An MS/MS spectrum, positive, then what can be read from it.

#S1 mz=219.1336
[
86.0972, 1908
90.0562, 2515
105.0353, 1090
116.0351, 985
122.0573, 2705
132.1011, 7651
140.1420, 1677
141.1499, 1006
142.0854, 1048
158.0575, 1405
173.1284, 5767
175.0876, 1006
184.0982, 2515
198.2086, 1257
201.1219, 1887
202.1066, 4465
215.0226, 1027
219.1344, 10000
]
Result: Tentatively Serylleucine, CC(C)CC(NC(=O)C(N)CO)C(=O)O or a related isomer (C9H18N2O4, [M+H]+). Class: Carboxylic acids and derivatives. Estimated probability 0.59. RT 0.6 min.
Fragment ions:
86.0972 C5H12N+
116.0351 C4H6NO3+
132.1011 C6H14NO2+
142.0854 C7H12NO2+
173.1284 C8H17N2O2+
202.1066 C9H16NO4+
219.1344 precursor
Structure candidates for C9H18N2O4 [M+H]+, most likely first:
Serylleucine, CC(C)CC(NC(=O)C(N)CO)C(=O)O: 0.24
CC(C)CC(NC(=O)C(O)CN)C(=O)O: 0.04
CC(C)CC(N)C(=O)OC(=O)C(N)CO: 0.03
not listed: 0.69

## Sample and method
Organism: Homo sapiens
Mass spectrometer: impact
This injection: clinical group: healthy; extract: ethanol-water (9:1); method: C18 reverse phase, ESI positive, Maxis Impact HD; material: feces; time: day 2
Dataset: Malawi Legume Study
MassIVE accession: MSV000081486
